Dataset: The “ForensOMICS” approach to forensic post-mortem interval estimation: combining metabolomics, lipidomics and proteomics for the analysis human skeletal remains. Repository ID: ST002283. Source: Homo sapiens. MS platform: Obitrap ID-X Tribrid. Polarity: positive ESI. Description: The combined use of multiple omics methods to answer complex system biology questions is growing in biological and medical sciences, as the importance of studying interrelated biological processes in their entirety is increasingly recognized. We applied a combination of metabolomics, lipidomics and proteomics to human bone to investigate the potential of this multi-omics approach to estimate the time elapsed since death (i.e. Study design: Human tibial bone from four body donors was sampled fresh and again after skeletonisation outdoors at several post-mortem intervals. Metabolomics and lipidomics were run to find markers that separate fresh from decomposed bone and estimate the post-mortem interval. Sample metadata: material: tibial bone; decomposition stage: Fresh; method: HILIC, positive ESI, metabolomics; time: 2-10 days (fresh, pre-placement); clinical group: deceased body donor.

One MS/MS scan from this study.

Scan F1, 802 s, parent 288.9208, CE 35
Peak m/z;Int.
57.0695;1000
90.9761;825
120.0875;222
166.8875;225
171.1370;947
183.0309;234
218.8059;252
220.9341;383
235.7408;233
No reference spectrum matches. No formula scored well.
